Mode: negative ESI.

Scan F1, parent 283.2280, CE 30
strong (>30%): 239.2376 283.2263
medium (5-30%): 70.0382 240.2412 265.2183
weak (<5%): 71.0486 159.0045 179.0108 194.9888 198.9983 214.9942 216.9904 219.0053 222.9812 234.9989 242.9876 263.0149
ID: C17H31O3-; most likely C17H32O3 as [M-H]-. No structure assigned. RT = 17.5 min

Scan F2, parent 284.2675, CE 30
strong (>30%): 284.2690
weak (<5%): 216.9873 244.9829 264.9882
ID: The ion is C18H35O2-. The selected precursor is its M+1 isotope peak. RT = 18.2 min

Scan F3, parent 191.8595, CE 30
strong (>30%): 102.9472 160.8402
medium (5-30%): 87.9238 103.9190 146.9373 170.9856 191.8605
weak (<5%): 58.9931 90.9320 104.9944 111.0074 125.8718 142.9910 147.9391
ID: Reads as inorganic or metal-containing ion. (p = 0.65). RT = 18.2 min

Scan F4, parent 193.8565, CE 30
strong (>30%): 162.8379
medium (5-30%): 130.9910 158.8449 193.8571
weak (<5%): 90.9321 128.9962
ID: Reads as inorganic or metal-containing ion. (p = 0.65). RT = 18.2 min

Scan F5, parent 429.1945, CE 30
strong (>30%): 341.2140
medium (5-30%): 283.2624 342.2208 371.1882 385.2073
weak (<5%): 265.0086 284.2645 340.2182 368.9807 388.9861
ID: Ranked ion formulas (unconfirmed): C21H33O7S-, score 0.10. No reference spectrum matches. RT = 18.3 min

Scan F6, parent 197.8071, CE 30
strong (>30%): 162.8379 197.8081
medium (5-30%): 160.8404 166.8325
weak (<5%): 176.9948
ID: Reads as inorganic or metal-containing ion. (p = 0.80). RT = 18.3 min

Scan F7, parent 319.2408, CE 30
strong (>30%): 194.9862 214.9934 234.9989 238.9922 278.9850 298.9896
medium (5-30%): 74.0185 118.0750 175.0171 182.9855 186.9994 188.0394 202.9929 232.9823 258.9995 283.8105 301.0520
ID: The ion is C18H36ClO2-. This ion alone may not settle the call. Some main peaks are unassigned, so the spectrum may be mixed. RT = 18.3 min

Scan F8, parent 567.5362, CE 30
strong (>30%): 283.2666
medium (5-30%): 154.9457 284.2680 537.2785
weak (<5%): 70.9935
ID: The ion is C36H71O4-. RT = 18.3 min

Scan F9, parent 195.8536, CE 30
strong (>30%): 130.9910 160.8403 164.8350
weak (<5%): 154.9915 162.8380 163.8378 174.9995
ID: Reads as inorganic or metal-containing ion. (p = 0.65). RT = 18.3 min

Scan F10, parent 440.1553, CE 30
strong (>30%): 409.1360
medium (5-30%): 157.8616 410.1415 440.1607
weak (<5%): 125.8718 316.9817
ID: Ranked ion formulas (unconfirmed): C20H26NO10-, score 0.65. Top candidate: [M-H]- of C20H27NO10. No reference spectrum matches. RT = 18.3 min

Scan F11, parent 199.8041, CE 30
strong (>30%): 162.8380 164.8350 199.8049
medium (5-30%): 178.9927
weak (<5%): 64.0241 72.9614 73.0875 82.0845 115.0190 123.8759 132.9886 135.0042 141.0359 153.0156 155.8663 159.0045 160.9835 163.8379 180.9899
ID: Reads as inorganic or metal-containing ion. (p = 0.80). RT = 18.3 min

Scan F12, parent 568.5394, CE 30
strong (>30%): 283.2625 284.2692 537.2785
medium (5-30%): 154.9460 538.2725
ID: The ion is C36H71O4-. The selected precursor is its M+1 isotope peak. (p = 0.94). RT = 18.3 min

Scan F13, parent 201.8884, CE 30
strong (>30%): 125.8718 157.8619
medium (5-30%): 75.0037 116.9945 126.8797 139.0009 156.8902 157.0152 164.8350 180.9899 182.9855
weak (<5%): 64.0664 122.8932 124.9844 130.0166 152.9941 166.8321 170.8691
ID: Reads as inorganic or metal-containing ion. (p = 0.65). RT = 18.3 min

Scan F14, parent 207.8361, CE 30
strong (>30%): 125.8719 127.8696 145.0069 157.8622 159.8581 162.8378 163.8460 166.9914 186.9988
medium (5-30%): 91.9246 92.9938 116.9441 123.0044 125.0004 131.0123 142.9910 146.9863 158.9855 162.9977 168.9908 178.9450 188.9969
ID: Reads as inorganic or metal-containing ion. (p = 0.80). RT = 18.3 min

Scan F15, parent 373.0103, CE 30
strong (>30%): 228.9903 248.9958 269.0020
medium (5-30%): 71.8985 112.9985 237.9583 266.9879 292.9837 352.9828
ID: Reads as metal adduct ion. (p = 0.55). RT = 18.4 min

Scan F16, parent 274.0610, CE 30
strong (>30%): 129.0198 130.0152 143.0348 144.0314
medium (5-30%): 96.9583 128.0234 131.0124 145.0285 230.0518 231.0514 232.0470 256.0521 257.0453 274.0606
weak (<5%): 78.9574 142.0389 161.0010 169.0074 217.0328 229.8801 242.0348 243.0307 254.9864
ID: Formula: undetermined. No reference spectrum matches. RT = 18.8 min

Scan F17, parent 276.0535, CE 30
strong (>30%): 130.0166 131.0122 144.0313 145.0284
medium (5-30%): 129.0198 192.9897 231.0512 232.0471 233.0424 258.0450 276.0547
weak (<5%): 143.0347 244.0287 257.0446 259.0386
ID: Ranked ion formulas (unconfirmed): C13H11ClN3O2-, score 0.17. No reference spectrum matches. RT = 18.8 min

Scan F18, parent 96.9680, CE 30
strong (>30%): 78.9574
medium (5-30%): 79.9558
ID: Reads as inorganic or metal-containing ion. (p = 0.65). RT = 23.1 min

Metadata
Organism: Homo sapiens
Mass spectrometer: Agilent 6545 QTOF
Material: breast cancer cells
Genotype: KDM2B knockdown (shKDM2B)
Strain: MDA-MB-231
Extract: 80% methanol
This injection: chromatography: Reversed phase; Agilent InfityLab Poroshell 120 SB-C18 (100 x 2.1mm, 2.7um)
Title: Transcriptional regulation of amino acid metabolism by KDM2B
